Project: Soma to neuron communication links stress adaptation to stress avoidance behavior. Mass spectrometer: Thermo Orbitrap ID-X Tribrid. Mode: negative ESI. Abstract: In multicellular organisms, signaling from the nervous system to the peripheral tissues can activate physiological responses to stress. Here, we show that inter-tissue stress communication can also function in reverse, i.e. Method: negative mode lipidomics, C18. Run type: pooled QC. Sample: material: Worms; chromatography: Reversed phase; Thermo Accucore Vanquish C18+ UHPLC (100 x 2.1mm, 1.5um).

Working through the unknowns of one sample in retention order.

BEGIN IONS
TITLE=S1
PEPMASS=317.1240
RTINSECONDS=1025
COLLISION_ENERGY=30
59.0139 999 C2H3O2-
99.0454 508 C5H7O2-
87.0088 414 C3H3O3-
257.1383 267
57.0347 253 C3H5O-
54.0289 163
94.1038 147
162.0087 145
END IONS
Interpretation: Best ion formula, uncertain: C14H21O8-. Confidence 0.57. The spectrum may be mixed.

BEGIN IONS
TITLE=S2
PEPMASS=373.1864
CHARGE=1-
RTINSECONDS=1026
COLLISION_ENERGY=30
59.0137 999 C2H3O2-
87.0084 199 C3H3O3-
60.0752 190
207.8797 177
313.1697 175
135.1194 172
END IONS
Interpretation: Best ion formula, uncertain: C18H29O8-. Confidence 0.83.

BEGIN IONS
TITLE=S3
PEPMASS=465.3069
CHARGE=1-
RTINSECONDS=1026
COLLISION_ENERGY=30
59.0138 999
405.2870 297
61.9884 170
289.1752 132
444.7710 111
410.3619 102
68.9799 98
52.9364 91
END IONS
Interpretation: Neutral losses: C2H4O2 to 405.2870.

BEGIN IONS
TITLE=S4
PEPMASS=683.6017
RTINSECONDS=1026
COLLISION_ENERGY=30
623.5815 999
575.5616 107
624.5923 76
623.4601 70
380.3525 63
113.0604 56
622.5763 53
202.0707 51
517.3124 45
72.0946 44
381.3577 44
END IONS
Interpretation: Likely inorganic or metal-containing ion. Confidence 0.80.

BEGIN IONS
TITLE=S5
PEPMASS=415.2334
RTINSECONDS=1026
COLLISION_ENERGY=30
59.0136 999 C2H3O2-
160.6207 235
164.4214 192
199.3772 192
72.4582 178
END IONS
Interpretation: The ion is C21H35O8-. A better scan would help confirm this. Confidence 0.96. The spectrum may be mixed.

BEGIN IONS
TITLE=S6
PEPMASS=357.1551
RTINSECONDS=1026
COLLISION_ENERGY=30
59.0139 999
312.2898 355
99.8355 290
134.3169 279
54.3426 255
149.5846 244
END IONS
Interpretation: Best ion formula, uncertain: C17H25O8-. A better scan would help confirm this. Much of the strong signal is not assigned to this ion. The spectrum may be mixed.

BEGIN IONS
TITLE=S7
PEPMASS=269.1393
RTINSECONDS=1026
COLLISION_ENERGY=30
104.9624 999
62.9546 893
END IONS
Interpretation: Best ion formula, uncertain: C14H21O5-. A better scan would help confirm this. The spectrum may be mixed.

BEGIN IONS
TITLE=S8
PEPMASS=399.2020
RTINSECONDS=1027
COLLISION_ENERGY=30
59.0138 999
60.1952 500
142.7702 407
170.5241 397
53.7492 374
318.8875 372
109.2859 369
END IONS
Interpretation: Best ion formula, uncertain: C20H31O8-. A better scan would help confirm this. Much of the strong signal is not assigned to this ion. The spectrum may be mixed.

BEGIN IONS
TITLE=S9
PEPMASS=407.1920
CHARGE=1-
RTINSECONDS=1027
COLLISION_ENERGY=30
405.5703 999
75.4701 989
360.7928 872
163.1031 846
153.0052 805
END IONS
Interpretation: Best ion formula, uncertain: C18H31O10-. A better scan would help confirm this. Much of the strong signal is not assigned to this ion.

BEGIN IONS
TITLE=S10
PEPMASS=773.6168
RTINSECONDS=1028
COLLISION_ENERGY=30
281.2485 999 C18H33O2-
282.2519 738
311.2953 320 C20H39O2-
312.2990 274
140.0117 123 C2H7NO4P-
295.2644 95 C19H35O2-
309.2797 81 C20H37O2-
310.2830 72
296.2671 67
509.3426 45
283.2608 45
196.0385 37
297.2791 33
508.3418 25
298.2846 22
284.2666 22
END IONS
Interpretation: C43H86N2O7P-; most likely C43H87N2O7P as [M-H]-. No structure assigned. A better scan would help confirm this. Confidence 0.85. The spectrum may be mixed.

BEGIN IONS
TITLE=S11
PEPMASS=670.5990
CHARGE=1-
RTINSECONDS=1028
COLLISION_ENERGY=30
610.5778 999 C38H76NO4-
611.5775 148
624.5820 54
227.8501 46
565.9150 45
268.2726 45
END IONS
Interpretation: Best ion formula, uncertain: C40H80NO6-. Confidence 0.76.

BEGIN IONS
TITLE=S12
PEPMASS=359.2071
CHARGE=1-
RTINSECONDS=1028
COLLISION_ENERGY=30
59.0138 999 C2H3O2-
87.0089 279 C3H3O3-
336.3232 215
342.2888 209
70.0428 159
END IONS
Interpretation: Best ion formula, uncertain: C18H31O7-. Confidence 0.72. The spectrum may be mixed.

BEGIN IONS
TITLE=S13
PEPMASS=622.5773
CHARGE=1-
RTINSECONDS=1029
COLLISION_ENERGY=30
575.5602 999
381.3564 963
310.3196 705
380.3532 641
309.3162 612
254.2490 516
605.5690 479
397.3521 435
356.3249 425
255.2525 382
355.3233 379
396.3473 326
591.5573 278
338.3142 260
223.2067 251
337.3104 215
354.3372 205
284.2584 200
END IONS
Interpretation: The ion is C39H76NO4-.

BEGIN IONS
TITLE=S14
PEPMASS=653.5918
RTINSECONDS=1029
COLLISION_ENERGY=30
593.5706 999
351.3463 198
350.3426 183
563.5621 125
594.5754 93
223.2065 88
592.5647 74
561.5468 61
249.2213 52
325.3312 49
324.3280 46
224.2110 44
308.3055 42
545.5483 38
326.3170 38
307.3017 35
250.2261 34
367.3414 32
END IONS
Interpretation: Best ion formula, uncertain: C40H78NO5-. The selected precursor is its M+1 isotope peak.

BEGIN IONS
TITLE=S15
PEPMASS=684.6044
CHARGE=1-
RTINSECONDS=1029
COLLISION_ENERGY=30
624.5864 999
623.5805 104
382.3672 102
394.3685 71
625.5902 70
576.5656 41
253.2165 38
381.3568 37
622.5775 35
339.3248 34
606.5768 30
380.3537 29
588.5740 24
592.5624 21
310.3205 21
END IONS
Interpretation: Best ion formula, uncertain: C41H80NO6-. The selected precursor is its M+2 isotope peak.

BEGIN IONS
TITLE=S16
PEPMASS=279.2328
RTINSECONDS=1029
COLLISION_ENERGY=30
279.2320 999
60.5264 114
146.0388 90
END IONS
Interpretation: Best ion formula, uncertain: C18H31O2-. A better scan would help confirm this.

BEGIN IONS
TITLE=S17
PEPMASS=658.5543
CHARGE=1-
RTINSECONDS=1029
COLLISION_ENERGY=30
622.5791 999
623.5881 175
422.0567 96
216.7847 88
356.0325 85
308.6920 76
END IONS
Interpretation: Likely inorganic or metal-containing ion. Confidence 0.65.

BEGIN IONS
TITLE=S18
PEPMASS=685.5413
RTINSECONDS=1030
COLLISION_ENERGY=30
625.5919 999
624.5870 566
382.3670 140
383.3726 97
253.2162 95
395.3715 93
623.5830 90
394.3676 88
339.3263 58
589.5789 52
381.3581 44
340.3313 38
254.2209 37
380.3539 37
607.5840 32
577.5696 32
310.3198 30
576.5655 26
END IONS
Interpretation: Likely inorganic or metal-containing ion. A better scan would help confirm this. Confidence 0.78. The spectrum may be mixed.

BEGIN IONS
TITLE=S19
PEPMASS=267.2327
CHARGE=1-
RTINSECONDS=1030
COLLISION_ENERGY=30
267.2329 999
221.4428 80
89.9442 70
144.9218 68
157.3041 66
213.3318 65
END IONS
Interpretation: Best ion formula, uncertain: C17H31O2-. Possibly formed in the source.

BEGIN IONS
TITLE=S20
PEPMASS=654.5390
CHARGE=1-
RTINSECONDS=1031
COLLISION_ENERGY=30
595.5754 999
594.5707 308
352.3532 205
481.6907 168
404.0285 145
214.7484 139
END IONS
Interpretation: Likely inorganic or metal-containing ion. A better scan would help confirm this. Confidence 0.78. The spectrum may be mixed.

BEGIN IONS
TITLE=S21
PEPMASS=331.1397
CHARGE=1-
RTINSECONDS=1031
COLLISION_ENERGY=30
59.0138 999 C2H3O2-
92.4702 158
142.5285 149
174.2841 148
57.3510 140
182.4652 127
53.4609 122
END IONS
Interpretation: The ion is C15H23O8-. A better scan would help confirm this. Confidence 0.97.

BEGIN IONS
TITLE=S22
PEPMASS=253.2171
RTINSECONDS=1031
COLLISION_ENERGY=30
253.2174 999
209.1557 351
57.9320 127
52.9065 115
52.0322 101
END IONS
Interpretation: C16H29O2-; most likely C16H30O2 as [M-H]-. No structure assigned.

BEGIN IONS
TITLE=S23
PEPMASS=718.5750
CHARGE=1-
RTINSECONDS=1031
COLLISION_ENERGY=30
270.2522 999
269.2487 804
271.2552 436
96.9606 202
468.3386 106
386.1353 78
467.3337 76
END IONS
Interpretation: The ion is C40H81NO7P-. Much of the strong signal is not assigned to this ion.

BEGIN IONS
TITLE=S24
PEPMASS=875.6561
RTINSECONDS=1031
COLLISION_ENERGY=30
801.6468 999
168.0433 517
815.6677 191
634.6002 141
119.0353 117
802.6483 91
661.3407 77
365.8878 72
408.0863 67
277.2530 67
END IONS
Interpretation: Best ion formula, uncertain: C48H93NO10P-. The selected precursor is its M+1 isotope peak. The spectrum may be mixed.

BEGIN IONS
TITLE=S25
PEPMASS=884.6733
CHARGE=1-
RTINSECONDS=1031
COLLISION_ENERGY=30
281.2482 999 C18H33O2-
730.5780 204
884.6714 131 precursor
769.5220 97
114.0699 75
223.0394 71
181.7771 69
END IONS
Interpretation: Best ion formula, uncertain: C50H95NO9P-. Confidence 0.56.
